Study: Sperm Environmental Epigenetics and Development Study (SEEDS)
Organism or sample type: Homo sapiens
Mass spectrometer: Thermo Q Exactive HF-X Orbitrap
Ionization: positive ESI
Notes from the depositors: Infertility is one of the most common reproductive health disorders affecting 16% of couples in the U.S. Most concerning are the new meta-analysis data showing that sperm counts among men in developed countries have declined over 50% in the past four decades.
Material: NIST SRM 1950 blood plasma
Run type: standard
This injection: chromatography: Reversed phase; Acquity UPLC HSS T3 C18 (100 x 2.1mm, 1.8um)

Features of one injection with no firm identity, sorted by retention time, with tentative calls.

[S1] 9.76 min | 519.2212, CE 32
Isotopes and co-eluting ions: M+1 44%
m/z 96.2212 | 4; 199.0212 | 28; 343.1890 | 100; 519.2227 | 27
C25H36NaO10+; most likely C25H36O10 as [M+Na]+. No structure assigned.
Peak formulas, by exact mass: m/z 519.2227 precursor | m/z 343.1890 C19H28NaO4+ | m/z 199.0212 C6H8NaO6+

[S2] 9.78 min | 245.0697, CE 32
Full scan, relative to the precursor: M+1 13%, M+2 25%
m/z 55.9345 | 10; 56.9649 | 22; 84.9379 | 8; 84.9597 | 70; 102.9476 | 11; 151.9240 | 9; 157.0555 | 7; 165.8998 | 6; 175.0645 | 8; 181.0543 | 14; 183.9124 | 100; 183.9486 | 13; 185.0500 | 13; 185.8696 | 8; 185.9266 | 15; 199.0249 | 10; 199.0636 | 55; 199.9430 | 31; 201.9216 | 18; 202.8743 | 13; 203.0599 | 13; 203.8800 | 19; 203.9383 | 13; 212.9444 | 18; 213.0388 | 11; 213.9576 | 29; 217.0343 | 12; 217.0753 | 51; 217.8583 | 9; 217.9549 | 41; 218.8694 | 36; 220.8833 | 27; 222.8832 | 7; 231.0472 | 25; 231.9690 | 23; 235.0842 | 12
Mass differences fit CO to 217.0753, C2H2O to 203.0599, CH2O2 to 199.0636, CH2O2 + H2O to 181.0543.

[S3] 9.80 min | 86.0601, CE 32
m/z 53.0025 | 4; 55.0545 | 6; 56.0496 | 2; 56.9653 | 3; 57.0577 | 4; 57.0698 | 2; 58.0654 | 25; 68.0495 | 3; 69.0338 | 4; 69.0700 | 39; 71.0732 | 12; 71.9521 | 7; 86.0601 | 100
C4H8NO+; most likely C4H7NO as [M+H]+. No structure assigned. The spectrum may be mixed.

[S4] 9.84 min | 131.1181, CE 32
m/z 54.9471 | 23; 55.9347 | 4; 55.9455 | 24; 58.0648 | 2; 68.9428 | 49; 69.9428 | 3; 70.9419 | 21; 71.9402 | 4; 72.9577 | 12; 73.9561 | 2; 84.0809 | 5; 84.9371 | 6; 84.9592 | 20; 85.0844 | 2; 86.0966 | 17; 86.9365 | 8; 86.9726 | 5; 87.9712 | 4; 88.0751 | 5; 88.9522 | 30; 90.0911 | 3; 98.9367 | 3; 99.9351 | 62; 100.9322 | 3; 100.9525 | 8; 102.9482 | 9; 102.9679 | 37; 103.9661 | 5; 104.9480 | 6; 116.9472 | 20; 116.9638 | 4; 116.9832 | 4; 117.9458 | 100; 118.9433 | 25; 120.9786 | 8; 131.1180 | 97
Reads as inorganic or metal-containing ion. The spectrum may be mixed.

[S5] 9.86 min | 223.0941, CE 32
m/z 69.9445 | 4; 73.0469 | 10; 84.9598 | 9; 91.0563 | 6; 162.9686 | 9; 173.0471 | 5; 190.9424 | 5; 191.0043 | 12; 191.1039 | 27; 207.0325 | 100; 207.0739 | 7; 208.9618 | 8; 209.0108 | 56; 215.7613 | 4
Reads as siloxane background ion. The spectrum may be mixed.

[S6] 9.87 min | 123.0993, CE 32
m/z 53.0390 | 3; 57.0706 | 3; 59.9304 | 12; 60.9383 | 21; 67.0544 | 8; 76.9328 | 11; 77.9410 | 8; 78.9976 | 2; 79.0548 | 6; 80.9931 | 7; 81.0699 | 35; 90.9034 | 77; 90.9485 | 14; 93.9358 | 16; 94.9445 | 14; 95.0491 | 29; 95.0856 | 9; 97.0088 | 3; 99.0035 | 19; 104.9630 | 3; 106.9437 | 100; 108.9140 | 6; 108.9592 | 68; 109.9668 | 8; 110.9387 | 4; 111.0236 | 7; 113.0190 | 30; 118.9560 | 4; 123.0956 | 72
No annotation. The spectrum may be mixed.

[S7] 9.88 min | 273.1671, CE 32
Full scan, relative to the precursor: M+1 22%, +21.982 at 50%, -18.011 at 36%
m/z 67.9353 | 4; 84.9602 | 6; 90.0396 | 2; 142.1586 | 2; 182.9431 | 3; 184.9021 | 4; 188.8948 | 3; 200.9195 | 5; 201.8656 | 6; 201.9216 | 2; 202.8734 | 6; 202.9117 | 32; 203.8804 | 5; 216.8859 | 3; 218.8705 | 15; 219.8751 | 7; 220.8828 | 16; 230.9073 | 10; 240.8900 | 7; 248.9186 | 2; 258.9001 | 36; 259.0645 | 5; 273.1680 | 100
Reads as inorganic or metal-containing ion.

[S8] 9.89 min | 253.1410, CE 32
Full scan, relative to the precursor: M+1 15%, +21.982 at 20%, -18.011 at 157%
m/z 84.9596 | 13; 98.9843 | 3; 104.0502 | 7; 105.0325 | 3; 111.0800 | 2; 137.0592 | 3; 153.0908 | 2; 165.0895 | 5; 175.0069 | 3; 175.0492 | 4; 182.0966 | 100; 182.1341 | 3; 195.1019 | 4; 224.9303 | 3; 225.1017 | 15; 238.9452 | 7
Reads as inorganic or metal-containing ion. A better scan would help confirm this.

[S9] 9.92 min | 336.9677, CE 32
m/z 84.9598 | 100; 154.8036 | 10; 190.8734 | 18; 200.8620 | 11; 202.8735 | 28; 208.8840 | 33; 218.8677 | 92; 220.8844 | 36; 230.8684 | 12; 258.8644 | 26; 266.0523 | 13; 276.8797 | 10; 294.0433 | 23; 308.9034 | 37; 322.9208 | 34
Reads as inorganic or metal-containing ion. The spectrum may be mixed.

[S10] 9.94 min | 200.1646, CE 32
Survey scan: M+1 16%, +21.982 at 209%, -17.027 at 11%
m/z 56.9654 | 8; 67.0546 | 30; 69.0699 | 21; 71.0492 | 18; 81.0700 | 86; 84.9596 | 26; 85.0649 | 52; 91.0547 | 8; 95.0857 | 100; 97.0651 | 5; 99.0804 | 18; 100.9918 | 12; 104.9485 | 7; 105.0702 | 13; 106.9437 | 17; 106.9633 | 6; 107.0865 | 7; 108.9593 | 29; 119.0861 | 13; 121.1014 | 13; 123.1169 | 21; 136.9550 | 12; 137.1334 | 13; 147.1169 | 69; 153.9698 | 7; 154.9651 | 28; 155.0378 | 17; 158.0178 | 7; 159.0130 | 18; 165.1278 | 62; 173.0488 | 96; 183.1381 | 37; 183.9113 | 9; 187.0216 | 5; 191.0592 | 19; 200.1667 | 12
The ion is C11H22NO2+. A better scan would help confirm this.
Peak formulas, by exact mass: m/z 200.1667 precursor | m/z 183.1381 C11H19O2+ | m/z 165.1278 C11H17O+ | m/z 147.1169 C11H15+ | m/z 137.1334 C10H17+ | m/z 123.1169 C9H15+ | m/z 121.1014 C9H13+ | m/z 119.0861 C9H11+ | m/z 107.0865 C8H11+ | m/z 105.0702 C8H9+ | m/z 99.0804 C6H11O+ | m/z 97.0651 C6H9O+ | m/z 95.0857 C7H11+ | m/z 91.0547 C7H7+ | m/z 85.0649 C5H9O+ | m/z 81.0700 C6H9+ | m/z 71.0492 C4H7O+ | m/z 69.0699 C5H9+ | m/z 67.0546 C5H7+

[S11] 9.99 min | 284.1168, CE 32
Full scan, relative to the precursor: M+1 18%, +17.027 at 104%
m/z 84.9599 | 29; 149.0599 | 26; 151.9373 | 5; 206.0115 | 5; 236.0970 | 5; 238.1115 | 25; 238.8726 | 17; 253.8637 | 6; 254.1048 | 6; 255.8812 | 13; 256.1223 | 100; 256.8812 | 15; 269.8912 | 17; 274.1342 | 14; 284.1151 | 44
Probably not a sample metabolite as such: calcium adduct ion, CaC12H22NO4+.

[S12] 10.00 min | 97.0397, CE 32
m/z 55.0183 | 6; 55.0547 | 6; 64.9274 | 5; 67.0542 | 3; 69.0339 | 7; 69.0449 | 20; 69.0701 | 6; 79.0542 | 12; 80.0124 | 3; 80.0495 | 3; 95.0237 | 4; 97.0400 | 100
C4H5N2O+; most likely C4H4N2O as [M+H]+. No structure assigned. The spectrum may be mixed.

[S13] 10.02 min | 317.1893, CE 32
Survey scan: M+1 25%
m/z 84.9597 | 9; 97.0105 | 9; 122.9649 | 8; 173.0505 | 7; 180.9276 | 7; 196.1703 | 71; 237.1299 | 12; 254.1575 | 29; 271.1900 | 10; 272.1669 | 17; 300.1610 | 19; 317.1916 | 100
Mass differences fit CH3NO to 272.1669. Ranked ion formulas (unconfirmed): C15H29N2O3S+ (score 0.71, explains 45%). Top candidate: [M+H]+ of C15H28N2O3S. If C15H29N2O3S+: fragments: 254.1575 C14H24NOS+, 196.1703 C12H22NO+, 97.0105 C5H5S+.

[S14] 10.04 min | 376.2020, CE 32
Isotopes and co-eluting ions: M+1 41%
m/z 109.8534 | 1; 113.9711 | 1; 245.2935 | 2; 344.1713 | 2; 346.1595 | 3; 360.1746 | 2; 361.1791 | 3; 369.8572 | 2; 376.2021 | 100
Ion formula probably C23H26N3O2+.

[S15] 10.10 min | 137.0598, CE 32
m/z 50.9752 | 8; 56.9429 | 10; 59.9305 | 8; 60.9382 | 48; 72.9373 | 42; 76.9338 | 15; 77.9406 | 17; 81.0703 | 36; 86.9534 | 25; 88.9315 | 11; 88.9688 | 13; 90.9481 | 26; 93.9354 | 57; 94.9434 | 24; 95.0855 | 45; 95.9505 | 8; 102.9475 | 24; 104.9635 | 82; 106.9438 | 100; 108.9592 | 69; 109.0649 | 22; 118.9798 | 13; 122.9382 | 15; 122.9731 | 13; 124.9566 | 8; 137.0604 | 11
The ion is C8H9O2+. Possibly formed in the source. Some main peaks are unassigned, so the spectrum may be mixed. The spectrum may be mixed.

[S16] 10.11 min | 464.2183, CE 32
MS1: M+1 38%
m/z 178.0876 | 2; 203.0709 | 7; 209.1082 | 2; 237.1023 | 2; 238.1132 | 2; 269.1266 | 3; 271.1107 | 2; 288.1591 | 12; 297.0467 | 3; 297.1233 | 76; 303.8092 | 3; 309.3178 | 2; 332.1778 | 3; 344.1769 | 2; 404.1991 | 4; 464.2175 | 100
C26H30N3O5+; most likely C26H29N3O5 as [M+H]+. No structure assigned. Likely class: Tetrapyrroles and derivatives.
Peak formulas, by exact mass: m/z 464.2175 precursor | m/z 297.1233 C17H17N2O3+ | m/z 288.1591 C17H22NO3+ | m/z 203.0709 C12H11O3+
